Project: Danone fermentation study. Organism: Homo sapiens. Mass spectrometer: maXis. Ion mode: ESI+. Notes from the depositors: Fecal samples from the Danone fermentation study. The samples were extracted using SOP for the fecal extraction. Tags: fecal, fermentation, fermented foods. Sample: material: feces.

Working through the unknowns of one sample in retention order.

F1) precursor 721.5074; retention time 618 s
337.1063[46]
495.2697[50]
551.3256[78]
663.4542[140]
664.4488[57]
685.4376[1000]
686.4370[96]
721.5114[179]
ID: Best ion formula, uncertain: C44H70N2O4P+. Another ion of the same compound would help confirm this. Much of the strong signal is not assigned to this ion.

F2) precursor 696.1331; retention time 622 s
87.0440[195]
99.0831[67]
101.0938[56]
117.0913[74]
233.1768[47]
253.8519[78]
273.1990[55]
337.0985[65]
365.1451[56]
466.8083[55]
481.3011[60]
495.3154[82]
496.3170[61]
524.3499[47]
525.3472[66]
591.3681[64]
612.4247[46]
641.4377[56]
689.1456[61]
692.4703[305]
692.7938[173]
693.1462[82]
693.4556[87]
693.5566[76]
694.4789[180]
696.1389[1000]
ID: Small ions: 117.0913 C6H13O2+, 87.0440 C4H7O2+. Formula: undetermined. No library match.

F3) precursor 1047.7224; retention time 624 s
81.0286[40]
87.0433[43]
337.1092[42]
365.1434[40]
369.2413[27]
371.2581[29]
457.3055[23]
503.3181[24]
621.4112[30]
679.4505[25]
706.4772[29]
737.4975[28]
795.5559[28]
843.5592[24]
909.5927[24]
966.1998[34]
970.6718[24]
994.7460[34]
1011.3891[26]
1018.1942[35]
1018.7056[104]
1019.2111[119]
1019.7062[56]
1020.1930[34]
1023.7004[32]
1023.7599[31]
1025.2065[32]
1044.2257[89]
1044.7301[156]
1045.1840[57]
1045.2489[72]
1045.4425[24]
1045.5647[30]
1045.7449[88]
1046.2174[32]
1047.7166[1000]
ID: Small ions: 87.0433 C4H7O2+. Formula: undetermined. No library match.

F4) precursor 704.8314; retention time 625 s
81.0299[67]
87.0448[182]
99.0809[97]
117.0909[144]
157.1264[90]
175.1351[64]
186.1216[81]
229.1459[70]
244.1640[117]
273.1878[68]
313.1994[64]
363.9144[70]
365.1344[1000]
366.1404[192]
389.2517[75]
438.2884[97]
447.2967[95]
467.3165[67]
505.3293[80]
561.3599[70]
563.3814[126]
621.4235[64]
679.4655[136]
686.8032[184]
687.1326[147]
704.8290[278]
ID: Small ions: 99.0809 C6H11O+, 87.0448 C4H7O2+. Formula: undetermined. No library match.

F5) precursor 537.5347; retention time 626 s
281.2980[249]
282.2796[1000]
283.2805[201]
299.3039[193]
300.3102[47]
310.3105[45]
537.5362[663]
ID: Tentatively N-[2-(hexadecanoylamino)ethyl]hexadecanamide, CCCCCCCCCCCCCCCC(=O)NCCNC(=O)CCCCCCCCCCCCCCC or a related isomer (C34H68N2O2, [M+H]+). Confidence 0.68.
Candidates for C34H68N2O2 [M+H]+, with the chance of each: N-[2-(hexadecanoylamino)ethyl]hexadecanamide, CCCCCCCCCCCCCCCC(=O)NCCNC(=O)CCCCCCCCCCCCCCC 68% | not listed 32%

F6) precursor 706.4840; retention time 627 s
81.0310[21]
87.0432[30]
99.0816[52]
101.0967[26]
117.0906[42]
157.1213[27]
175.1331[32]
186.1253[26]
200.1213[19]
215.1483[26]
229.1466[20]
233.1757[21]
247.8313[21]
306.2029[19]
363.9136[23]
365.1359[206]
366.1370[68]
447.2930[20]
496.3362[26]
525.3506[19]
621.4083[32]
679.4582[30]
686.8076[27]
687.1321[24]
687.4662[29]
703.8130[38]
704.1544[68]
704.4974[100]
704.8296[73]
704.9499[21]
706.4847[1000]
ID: Small ions: 101.0967 C6H13O+, 87.0432 C4H7O2+. Formula: undetermined. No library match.

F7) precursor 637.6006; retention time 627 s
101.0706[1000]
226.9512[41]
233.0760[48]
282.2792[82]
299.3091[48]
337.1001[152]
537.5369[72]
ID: Reads as inorganic or metal-containing ion. A better scan would help confirm this. Confidence 0.78.

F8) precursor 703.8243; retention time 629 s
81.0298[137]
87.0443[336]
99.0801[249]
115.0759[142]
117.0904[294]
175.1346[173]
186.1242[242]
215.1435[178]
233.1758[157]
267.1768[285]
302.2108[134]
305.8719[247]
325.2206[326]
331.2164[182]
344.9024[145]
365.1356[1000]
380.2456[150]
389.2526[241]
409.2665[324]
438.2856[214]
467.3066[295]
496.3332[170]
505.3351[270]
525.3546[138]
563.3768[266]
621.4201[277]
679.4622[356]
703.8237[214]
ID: Small ions: 115.0759 C6H11O2+, 87.0443 C4H7O2+. Formula: undetermined. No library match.

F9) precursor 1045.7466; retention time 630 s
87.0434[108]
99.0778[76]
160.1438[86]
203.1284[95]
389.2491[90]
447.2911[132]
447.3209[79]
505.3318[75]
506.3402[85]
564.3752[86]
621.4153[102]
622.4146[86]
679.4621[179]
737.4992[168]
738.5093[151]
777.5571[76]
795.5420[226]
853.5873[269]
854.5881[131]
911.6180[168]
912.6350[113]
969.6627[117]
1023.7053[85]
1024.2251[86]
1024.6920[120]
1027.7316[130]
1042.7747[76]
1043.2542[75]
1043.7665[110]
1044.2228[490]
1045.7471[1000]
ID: Mass differences fit H2O to 1027.7316. Small ions: 160.1438 C7H18N3O+, 87.0434 C4H7O2+. Formula: undetermined. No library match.

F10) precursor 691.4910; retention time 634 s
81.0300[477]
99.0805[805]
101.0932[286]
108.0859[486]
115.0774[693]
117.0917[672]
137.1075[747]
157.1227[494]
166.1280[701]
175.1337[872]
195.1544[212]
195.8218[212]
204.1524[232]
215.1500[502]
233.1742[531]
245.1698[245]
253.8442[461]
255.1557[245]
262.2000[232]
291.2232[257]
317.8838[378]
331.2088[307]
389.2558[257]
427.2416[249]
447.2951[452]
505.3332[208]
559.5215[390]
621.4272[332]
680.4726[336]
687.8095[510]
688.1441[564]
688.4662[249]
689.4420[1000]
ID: Small ions: 137.1075 C8H13N2+, 117.0917 C6H13O2+, 99.0805 C6H11O+. Formula: undetermined. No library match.

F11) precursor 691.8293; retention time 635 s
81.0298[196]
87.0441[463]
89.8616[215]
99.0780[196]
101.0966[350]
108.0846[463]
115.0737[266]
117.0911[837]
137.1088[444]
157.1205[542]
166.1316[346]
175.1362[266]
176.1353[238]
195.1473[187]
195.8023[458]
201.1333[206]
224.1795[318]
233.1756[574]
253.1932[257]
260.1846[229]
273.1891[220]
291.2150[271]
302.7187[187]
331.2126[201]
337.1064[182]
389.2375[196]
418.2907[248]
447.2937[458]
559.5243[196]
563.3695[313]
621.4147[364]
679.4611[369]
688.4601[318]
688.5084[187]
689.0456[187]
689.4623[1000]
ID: Small ions: 117.0911 C6H13O2+, 101.0966 C6H13O+, 87.0441 C4H7O2+. Formula: undetermined. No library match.

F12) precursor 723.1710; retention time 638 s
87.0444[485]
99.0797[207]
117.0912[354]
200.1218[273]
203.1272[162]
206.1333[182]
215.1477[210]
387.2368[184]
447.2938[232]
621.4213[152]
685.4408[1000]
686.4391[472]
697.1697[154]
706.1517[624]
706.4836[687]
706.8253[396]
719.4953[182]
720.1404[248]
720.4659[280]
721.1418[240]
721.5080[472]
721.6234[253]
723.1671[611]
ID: Small ions: 117.0912 C6H13O2+, 87.0444 C4H7O2+. Formula: undetermined. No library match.

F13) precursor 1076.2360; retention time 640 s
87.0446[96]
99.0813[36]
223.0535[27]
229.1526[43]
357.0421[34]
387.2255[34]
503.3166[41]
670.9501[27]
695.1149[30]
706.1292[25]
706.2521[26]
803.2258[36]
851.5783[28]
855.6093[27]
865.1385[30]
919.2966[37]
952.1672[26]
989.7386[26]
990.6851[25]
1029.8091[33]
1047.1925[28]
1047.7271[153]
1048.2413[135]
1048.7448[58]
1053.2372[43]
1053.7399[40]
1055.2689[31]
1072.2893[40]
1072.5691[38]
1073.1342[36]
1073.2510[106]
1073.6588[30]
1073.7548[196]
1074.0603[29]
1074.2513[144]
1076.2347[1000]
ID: Mass differences fit CO to 1048.2413. Small ions: 87.0446 C4H7O2+. Formula: undetermined. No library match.

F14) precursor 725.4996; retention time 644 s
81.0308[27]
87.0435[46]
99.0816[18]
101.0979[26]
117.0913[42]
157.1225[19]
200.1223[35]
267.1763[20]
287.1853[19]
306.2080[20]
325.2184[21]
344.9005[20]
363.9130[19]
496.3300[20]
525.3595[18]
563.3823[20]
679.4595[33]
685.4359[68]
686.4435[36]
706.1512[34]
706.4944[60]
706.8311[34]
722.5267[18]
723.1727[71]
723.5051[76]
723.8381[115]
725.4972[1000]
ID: Mass differences fit C2H6O to 679.4595. Small ions: 157.1225 C9H17O2+, 117.0913 C6H13O2+, 87.0435 C4H7O2+. Formula: undetermined. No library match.

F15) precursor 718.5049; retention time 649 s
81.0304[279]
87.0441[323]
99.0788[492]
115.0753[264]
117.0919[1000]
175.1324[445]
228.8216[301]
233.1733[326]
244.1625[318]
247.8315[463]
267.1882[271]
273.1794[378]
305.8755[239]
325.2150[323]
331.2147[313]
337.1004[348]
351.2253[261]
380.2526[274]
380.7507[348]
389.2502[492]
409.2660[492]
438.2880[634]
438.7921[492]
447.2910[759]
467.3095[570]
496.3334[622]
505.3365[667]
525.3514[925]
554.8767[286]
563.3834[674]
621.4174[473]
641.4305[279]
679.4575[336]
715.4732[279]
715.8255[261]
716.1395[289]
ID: Small ions: 115.0753 C6H11O2+, 87.0441 C4H7O2+. Formula: undetermined. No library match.

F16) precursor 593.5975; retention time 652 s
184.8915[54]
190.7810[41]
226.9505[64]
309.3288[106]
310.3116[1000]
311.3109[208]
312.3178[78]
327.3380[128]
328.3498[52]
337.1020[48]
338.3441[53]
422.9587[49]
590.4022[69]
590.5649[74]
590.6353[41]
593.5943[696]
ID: Fragment formulas: 327.3380 C20H43N2O+, 310.3116 C20H40NO+. Tentatively CCCCCCCCCCCCCCCCCC(=O)NCCNC(=O)CCCCCCCCCCCCCCCCC or a related isomer (C38H76N2O2, [M+H]+). Confidence 0.68.
Candidates for C38H76N2O2 [M+H]+, with the chance of each: CCCCCCCCCCCCCCCCCC(=O)NCCNC(=O)CCCCCCCCCCCCCCCCC 68% | CC(C)CCCCCCCCCCCCCCC(=O)NCCNC(=O)CCCCCCCCCCCCCCC(C)C 5% | not listed 27%
